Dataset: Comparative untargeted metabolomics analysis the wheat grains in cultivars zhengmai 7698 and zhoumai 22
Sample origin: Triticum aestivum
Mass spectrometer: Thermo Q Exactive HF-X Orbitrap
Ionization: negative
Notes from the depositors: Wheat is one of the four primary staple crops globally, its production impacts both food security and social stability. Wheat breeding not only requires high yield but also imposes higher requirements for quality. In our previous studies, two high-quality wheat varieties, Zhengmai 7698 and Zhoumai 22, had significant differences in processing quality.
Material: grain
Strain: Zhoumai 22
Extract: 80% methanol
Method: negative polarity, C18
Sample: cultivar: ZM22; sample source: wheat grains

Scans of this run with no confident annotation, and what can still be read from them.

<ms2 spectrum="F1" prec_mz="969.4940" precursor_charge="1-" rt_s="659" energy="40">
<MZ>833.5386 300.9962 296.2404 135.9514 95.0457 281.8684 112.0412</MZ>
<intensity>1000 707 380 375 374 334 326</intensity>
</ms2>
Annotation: Ion formula probably C47H77F3O15P-. Another ion of the same compound would help confirm this. Much of the strong signal is not assigned to this ion.

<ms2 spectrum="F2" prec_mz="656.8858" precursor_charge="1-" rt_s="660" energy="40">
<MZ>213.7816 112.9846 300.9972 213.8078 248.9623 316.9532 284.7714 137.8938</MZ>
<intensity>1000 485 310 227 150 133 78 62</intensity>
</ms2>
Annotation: Reads as inorganic or metal-containing ion. This scan alone may not settle the call. Confidence 0.78.

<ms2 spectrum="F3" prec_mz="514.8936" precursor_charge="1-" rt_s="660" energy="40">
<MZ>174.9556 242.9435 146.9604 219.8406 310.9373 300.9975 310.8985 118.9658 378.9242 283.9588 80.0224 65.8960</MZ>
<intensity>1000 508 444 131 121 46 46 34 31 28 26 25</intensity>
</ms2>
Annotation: Reads as inorganic or metal-containing ion. Confidence 0.80.

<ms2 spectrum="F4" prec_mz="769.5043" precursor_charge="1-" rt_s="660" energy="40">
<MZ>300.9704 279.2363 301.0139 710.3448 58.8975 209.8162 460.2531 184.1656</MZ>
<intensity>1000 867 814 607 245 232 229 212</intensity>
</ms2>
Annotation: Ion formula probably C42H74O10P-. This scan alone may not settle the call. Much of the strong signal is not assigned to this ion.

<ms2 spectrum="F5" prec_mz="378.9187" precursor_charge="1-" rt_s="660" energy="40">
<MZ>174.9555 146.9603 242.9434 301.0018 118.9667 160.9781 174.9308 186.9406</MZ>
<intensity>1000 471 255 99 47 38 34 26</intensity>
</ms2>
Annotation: Reads as inorganic or metal-containing ion. Confidence 0.80.

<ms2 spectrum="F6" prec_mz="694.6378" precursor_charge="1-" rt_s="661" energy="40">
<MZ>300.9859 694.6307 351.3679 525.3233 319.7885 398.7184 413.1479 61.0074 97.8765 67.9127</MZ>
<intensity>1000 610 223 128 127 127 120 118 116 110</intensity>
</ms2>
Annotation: Reads as inorganic or metal-containing ion. Confidence 0.65.

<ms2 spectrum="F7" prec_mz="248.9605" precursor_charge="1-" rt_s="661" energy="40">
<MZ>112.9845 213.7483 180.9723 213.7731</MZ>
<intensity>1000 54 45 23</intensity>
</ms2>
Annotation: Reads as inorganic or metal-containing ion. Confidence 0.65.

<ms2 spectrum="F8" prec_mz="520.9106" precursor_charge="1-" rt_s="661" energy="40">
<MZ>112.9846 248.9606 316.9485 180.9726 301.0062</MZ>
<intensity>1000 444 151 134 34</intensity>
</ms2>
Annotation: Reads as inorganic or metal-containing ion. Confidence 0.80.

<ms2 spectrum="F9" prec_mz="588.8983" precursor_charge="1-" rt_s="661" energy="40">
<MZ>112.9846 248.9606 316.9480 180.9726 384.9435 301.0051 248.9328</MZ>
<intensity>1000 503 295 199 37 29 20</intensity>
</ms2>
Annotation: Reads as inorganic or metal-containing ion. Confidence 0.80.

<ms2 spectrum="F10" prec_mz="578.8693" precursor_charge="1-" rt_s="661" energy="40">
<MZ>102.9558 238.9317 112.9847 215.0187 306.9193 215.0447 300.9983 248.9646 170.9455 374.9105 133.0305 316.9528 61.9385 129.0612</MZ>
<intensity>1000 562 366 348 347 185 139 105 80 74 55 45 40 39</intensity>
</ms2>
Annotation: Reads as inorganic or metal-containing ion. Confidence 0.80.

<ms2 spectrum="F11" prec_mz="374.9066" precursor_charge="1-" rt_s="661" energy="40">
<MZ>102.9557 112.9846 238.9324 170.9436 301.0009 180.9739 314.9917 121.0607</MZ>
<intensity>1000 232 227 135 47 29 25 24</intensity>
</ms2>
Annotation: Likely salt cluster ion: C5H5O10ClNa5-. Confidence 0.97.

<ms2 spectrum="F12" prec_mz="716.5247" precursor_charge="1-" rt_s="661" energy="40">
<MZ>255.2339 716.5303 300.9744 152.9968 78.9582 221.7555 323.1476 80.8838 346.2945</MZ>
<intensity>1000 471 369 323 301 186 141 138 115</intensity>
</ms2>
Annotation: Ion formula probably C39H75NO8P-. This scan alone may not settle the call.

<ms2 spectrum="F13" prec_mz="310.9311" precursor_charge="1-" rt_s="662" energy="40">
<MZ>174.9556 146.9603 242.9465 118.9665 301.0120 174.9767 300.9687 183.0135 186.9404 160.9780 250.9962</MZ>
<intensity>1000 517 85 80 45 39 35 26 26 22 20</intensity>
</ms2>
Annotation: Reads as inorganic or metal-containing ion. Confidence 0.80.

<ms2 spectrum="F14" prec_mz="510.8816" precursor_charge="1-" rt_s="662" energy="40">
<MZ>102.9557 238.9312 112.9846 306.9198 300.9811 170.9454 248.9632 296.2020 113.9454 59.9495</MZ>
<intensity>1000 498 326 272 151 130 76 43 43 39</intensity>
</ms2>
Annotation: Reads as inorganic or metal-containing ion. Confidence 0.80.

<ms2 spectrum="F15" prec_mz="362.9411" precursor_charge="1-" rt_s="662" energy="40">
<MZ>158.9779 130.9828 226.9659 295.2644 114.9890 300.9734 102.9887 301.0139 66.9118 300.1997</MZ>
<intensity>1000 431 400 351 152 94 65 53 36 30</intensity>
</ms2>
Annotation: Reads as inorganic or metal-containing ion. Confidence 0.80.
